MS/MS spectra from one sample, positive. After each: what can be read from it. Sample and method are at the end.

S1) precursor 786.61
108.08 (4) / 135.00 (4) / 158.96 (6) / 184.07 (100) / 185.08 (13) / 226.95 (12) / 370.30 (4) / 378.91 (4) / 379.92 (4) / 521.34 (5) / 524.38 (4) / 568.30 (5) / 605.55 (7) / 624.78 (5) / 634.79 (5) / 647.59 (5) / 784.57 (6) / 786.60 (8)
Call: Best ion formula, uncertain: C44H85NO8P+. tR 10.4 min.

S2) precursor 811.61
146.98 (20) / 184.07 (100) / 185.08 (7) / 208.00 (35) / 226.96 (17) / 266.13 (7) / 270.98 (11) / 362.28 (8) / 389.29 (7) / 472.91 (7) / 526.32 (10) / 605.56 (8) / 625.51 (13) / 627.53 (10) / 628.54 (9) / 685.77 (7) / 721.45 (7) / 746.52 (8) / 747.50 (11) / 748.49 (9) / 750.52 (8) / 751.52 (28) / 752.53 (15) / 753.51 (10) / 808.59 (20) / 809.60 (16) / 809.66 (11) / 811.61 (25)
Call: Best ion formula, uncertain: C46H85NO8P+. What was isolated is the M+1 isotope of that ion. tR 9.7 min.

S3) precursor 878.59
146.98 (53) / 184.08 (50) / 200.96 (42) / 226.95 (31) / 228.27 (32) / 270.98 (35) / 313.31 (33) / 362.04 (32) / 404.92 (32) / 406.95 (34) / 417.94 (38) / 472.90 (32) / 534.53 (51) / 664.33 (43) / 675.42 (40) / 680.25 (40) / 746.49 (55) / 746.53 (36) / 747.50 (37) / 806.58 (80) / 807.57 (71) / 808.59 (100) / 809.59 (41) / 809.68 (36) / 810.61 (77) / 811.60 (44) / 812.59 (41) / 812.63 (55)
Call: Best ion formula, uncertain: C47H86NNaO10P+. This ion alone may not settle the call. tR 9.8 min.

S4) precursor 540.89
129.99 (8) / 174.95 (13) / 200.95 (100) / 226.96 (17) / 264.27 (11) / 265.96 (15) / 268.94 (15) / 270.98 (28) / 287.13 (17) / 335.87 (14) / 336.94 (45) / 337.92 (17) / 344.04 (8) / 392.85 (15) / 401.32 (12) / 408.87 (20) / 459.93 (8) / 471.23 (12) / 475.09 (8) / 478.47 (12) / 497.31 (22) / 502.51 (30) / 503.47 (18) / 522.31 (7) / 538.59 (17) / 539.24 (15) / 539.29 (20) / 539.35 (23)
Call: Likely inorganic or metal-containing ion. tR 9.5 min.

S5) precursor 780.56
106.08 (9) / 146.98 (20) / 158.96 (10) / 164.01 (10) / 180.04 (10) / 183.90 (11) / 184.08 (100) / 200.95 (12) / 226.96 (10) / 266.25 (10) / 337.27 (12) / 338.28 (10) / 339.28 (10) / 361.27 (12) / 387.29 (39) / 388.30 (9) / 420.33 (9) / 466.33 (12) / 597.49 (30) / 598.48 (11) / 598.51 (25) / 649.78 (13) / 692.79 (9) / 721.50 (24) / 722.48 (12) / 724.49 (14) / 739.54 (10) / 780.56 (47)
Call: Tentatively the lipid PC 36:4;O (C44H80NO9P, [M+H-H2O]+). tR 9.8 min.

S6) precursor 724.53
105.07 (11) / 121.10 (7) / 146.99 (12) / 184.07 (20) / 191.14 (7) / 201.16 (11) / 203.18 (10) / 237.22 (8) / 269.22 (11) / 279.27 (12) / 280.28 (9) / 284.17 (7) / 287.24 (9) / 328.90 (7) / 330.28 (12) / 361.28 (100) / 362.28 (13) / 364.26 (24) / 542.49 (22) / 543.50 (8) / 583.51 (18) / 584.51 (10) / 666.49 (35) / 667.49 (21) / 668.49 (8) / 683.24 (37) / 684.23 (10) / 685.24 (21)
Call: Best ion formula, uncertain: C41H75NO7P+. Class: Glycerophospholipids. tR 9.0 min.

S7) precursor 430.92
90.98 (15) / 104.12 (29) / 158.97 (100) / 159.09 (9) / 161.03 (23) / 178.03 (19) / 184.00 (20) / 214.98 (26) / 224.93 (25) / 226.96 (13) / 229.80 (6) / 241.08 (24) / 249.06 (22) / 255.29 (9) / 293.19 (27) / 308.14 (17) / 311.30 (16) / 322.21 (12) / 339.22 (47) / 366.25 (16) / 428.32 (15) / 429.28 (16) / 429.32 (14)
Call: Likely inorganic or metal-containing ion. A better scan would help confirm this. tR 9.0 min.

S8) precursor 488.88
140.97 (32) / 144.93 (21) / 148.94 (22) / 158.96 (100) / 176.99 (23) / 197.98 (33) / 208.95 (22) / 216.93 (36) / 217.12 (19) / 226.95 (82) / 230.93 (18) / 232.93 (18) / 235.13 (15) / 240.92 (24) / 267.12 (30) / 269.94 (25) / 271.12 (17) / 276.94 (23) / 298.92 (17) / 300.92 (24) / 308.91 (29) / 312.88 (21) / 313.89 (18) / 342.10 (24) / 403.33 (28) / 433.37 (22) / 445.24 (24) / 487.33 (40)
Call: Likely inorganic or metal-containing ion. tR 11.4 min.

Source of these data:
Source: Homo sapiens
Acquired on: maXis
Sample metadata: method: maXis qTOF, positive mode; extract: ethyl acetate then methanol; clinical group: cystic fibrosis; material: sputum
Title: 4y longitudinal
Keywords: cystic fibrosis, sputum
Accession: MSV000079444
